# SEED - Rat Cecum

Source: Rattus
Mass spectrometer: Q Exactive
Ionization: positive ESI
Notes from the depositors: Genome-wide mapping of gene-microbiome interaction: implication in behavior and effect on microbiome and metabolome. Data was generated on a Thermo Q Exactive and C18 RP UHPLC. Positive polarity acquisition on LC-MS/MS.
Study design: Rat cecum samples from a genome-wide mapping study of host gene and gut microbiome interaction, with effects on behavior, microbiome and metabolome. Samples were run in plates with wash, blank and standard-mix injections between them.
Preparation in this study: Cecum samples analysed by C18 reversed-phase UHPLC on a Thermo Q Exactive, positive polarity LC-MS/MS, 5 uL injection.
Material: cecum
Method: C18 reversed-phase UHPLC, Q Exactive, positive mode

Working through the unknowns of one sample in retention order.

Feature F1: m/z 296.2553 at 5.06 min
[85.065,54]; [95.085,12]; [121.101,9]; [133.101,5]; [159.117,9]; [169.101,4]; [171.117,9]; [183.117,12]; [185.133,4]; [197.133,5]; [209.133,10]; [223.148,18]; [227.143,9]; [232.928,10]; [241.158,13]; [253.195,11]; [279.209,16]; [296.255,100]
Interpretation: By mass alone: 95.085 C7H11+, 85.065 C5H9O+. No confident formula. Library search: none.

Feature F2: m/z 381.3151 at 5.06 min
[71.018,6]; [95.085,15] (C7H11+); [109.102,9] (C8H13+); [119.086,8] (C9H11+); [121.101,7] (C9H13+); [135.116,8] (C10H15+); [145.100,11] (C11H13+); [159.118,9] (C12H15+); [166.846,7]; [178.878,8]; [219.009,8]; [223.146,7]; [255.212,8]; [307.273,8]; [381.315,100] (precursor)
Interpretation: Ion formula probably C27H41O+.
Ranked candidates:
22% Secalciferol, C=C1CCC(O)CC1=CC=C1CCCC2(C)C1CCC2C(C)CCC(O)C(C)(C)O as [M+H-2H2O]+
5% CC(C=CC1=C(C)CCCC1(C)C)=C1C=CC(=CC=O)C(C)(C)CC(C)(C)C1 as [M+H]+
5% C=C(C)C=CCC(C)C1CCC2C3CC=C4CC(O)CCC4(C)C3=CCC12C as [M+H]+
4% Tigogenin, CC1CCC2(OC1)OC1CC3C4CCC5CC(O)CCC5(C)C4CCC3(C)C1C2C as [M+H-2H2O]+
64% none of these

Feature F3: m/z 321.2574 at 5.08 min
[81.070,4] (C6H9+); [95.086,3] (C7H11+); [105.070,4] (C8H9+); [135.116,3] (C10H15+); [145.101,4] (C11H13+); [157.101,2] (C12H13+); [159.117,11] (C12H15+); [161.132,3] (C12H17+); [173.133,3] (C13H17+); [185.132,3] (C14H17+); [211.148,10] (C16H19+); [213.163,3] (C16H21+); [225.164,7] (C17H21+ (loss of C7H12)); [227.180,3] (C17H23+ (loss of C7H10)); [251.180,3] (C19H23+ (loss of C5H10)); [265.195,9] (C20H25+ (loss of C4H8)); [279.211,4] (C21H27+ (loss of C3H6)); [321.257,100] (precursor)
Interpretation: Ion formula probably C24H33+. A better scan would help confirm this.

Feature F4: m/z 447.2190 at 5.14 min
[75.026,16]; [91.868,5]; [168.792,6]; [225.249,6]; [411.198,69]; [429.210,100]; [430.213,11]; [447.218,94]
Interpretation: Neutral losses: 2 H2O to 411.198. Candidate ion formulas, none certain: C19H36NaO10+ (score 0.56, explains 56%); C25H35O5S+ (score 0.44, explains 68%). Top candidate: [M+Na]+ of C19H36O10. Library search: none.

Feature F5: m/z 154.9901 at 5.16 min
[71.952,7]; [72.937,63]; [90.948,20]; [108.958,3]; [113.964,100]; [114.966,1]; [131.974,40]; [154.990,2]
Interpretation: Likely inorganic or metal-containing ion.

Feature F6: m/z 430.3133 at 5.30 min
[75.027,100] (C3H7S+); [81.070,20] (C6H9+); [92.053,27] (C3H10NS+); [95.086,3]; [105.070,4]; [107.086,4]; [133.102,4] (C10H13+); [135.116,4] (C10H15+); [147.117,7] (C11H15+); [149.132,5] (C11H17+); [161.133,14] (C12H17+); [175.148,7] (C13H19+); [177.126,3]; [201.164,10] (C15H21+); [215.179,6] (C16H23+); [321.258,4]; [339.267,11] (C24H35O+ (loss of C3H9NS)); [430.313,39] (precursor)
Interpretation: Ion C27H44NOS+, likely [M+H-2H2O]+ of C27H47NO3S; structure open.
Ranked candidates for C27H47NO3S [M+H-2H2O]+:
24% CSCCNC(=O)CCC(C)C1CCC2C3C(O)CC4CC(O)CCC4(C)C3CCC12C
11% CSCCNC(=O)CCC(C)C1CCC2C3CC(O)C4CC(O)CCC4(C)C3CCC12C (in silico)
4% CSCCNC(=O)CCC(C)C1CCC2C3CCC4CC(O)CCC4(C)C3CC(O)C12C
61% none of these

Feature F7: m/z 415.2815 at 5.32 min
[54.066,4]; [81.070,6] (C6H9+); [97.101,7] (C7H13+); [105.070,6] (C8H9+); [119.086,12] (C9H11+); [125.031,5]; [133.102,9] (C10H13+); [178.807,5]; [192.184,5]; [194.017,5]; [258.008,5]; [397.313,6]; [415.280,100] (precursor)
Interpretation: Ion C24H40NaO4+, likely [M+Na]+ of C24H40O4; structure open.
Ranked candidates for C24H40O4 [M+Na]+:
6% Hyodeoxycholic acid, CC(CCC(=O)O)C1CCC2C3CC(O)C4CC(O)CCC4(C)C3CCC12C
5% C=C1CCC2C(C)(COC(C)=O)CCCC2(C)C1CCC(C)CCOC(C)=O
89% none of these

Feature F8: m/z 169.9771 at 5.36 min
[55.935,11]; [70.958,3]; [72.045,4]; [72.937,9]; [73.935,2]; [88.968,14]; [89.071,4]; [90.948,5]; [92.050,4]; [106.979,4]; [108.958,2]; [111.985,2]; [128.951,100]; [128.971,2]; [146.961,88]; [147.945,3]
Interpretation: Likely inorganic or metal-containing ion.

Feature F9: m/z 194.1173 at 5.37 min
[58.066,19] (C3H8N+); [64.978,2]; [71.952,27]; [93.069,2]; [107.049,2]; [111.968,12]; [112.967,3]; [112.978,8]; [129.978,5]; [130.967,1]; [130.978,2]; [130.989,12]; [135.044,66] (C8H7O2+ (loss of C3H9N)); [135.117,4] (C10H15+ (loss of CHNO2)); [136.047,2]; [148.977,7]; [177.127,1]; [194.117,100] (precursor)
Interpretation: Ion C11H16NO2+, likely [M]+ of C11H16NO2; structure open.
Ranked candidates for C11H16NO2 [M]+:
48% (4-carboxyphenyl)methyl-trimethylazanium, C[N+](C)(C)Cc1ccc(C(=O)O)cc1
3% (3-carboxyphenyl)methyl-trimethylazanium, C[N+](C)(C)Cc1cccc(C(=O)O)c1
49% none of these

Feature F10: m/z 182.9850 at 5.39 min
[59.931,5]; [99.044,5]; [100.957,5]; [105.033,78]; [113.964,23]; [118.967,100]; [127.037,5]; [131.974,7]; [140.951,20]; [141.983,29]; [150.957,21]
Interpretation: Likely inorganic or metal-containing ion.

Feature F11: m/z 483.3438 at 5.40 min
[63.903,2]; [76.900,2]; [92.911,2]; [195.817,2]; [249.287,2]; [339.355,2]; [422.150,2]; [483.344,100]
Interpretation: Ion formula probably C29H48NaO4+. A better scan would help confirm this.

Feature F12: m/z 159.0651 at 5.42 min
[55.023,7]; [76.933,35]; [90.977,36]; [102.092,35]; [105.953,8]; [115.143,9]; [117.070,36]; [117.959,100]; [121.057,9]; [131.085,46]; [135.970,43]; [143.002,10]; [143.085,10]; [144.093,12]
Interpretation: Likely inorganic or metal-containing ion. A better scan would help confirm this.

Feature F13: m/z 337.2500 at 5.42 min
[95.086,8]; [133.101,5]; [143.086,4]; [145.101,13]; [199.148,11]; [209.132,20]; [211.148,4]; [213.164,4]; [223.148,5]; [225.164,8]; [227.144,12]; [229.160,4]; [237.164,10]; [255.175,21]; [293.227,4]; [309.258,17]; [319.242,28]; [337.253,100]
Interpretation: By mass alone: 145.101 C11H13+, 143.086 C11H11+, 133.101 C10H13+, 95.086 C7H11+. No confident formula. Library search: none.

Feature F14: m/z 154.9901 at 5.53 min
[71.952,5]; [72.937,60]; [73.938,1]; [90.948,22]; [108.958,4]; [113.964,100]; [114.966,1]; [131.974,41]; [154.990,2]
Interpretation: Likely inorganic or metal-containing ion.

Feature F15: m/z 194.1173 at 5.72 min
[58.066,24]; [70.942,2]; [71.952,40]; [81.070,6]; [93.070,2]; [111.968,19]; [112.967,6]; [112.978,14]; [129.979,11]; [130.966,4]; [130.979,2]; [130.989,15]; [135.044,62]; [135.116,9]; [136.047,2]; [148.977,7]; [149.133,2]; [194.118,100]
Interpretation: Ion C11H16NO2+, likely [M]+ of C11H16NO2; structure open.

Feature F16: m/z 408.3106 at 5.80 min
[80.948,4]; [85.956,3]; [95.086,6] (C7H11+); [107.085,7] (C8H11+); [109.101,8] (C8H13+); [115.872,4]; [119.086,10] (C9H11+); [121.102,8] (C9H13+); [135.117,5] (C10H15+); [145.101,5] (C11H13+); [147.117,8] (C11H15+); [159.117,17] (C12H15+); [319.242,7] (C24H31+ (loss of H11NO4)); [337.252,54] (C24H33O+ (loss of H9NO3)); [355.263,100] (C24H35O2+ (loss of 2 H2O + NH3)); [356.268,19]; [373.274,32] (C24H37O3+ (loss of H2O + NH3))
Interpretation: Tentatively 7alpha-hydroxy-3-oxo-5beta-cholan-24-oate, CC(CCC(=O)O)C1CCC2C3C(O)CC4CC(=O)CCC4(C)C3CCC12C or a related isomer (C24H38O4, [M+NH4]+). Likely class: Steroids and steroid derivatives.
Ranked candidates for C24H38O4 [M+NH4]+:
30% Apocholic acid, CC(CCC(=O)O)C1CCC2=C3CCC4CC(O)CCC4(C)C3CC(O)C21C
12% 7alpha-hydroxy-3-oxo-5beta-cholan-24-oate, CC(CCC(=O)O)C1CCC2C3C(O)CC4CC(=O)CCC4(C)C3CCC12C
58% none of these

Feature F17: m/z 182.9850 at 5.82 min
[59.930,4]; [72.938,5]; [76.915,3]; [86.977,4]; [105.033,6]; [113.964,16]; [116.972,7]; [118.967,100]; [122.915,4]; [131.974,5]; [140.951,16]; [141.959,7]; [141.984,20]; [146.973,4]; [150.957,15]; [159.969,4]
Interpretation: Likely inorganic or metal-containing ion.

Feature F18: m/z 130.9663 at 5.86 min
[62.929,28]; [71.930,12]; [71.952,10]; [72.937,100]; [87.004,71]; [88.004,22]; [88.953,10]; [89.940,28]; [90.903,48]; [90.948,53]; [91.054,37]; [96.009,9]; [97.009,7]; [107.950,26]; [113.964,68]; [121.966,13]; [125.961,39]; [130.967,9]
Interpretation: Likely inorganic or metal-containing ion.

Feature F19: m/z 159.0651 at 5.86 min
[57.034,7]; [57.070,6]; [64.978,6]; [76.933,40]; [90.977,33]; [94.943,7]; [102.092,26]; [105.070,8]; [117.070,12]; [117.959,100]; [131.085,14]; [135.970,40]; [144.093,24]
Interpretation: Likely inorganic or metal-containing ion. A better scan would help confirm this.

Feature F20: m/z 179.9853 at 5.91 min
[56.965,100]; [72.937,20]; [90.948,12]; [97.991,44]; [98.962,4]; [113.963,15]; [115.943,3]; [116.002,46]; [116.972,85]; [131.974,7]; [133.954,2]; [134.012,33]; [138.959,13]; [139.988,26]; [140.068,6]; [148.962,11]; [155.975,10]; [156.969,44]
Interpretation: Likely inorganic or metal-containing ion.

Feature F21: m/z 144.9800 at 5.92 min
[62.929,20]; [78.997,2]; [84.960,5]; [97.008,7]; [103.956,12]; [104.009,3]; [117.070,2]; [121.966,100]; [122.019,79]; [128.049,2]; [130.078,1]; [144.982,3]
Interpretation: Likely inorganic or metal-containing ion.

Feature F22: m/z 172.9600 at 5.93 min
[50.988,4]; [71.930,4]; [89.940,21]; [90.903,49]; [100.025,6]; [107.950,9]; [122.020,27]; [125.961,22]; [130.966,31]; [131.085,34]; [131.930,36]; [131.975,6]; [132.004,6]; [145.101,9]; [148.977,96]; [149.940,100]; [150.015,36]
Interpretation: Likely inorganic or metal-containing ion.

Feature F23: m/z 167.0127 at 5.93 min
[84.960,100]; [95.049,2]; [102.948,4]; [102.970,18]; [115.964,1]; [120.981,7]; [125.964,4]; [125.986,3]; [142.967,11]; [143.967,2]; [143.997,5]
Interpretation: Likely inorganic or metal-containing ion.

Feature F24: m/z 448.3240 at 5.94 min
[75.027,100] (C3H7S+); [86.892,6]; [92.053,25] (C3H10NS+); [227.182,7] (C14H27S+); [339.270,10]; [349.331,6]; [394.441,6]; [430.315,52] (C27H44NOS+ (loss of H2O))
Interpretation: Ion formula probably C27H46NO2S+.
Ranked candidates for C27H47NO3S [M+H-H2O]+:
41% CSCCNC(=O)CCC(C)C1CCC2C3C(O)CC4CC(O)CCC4(C)C3CCC12C
5% CSCCNC(=O)CCC(C)C1CCC2C3CCC4CC(O)CCC4(C)C3CC(O)C12C
54% none of these

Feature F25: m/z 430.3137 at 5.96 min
[75.027,100] (C3H7S+); [78.087,5]; [85.937,4]; [92.053,21] (C3H10NS+); [95.086,6] (C7H11+); [107.085,7] (C8H11+); [121.941,5]; [174.095,10] (C8H16NOS+); [321.258,7] (C24H33+); [330.287,6]; [335.820,5]; [339.268,7] (C24H35O+ (loss of C3H9NS)); [428.730,5]; [430.314,52] (precursor)
Interpretation: Ion C27H44NOS+, likely [M+H-2H2O]+ of C27H47NO3S; structure open. A better scan would help confirm this.
Ranked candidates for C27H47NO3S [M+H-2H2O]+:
17% CSCCNC(=O)CCC(C)C1CCC2C3C(O)CC4CC(O)CCC4(C)C3CCC12C
8% CSCCNC(=O)CCC(C)C1CCC2C3CC(O)C4CC(O)CCC4(C)C3CCC12C (in silico)
3% CSCCNC(=O)CCC(C)C1CCC2C3CCC4CC(O)CCC4(C)C3CC(O)C12C
72% none of these
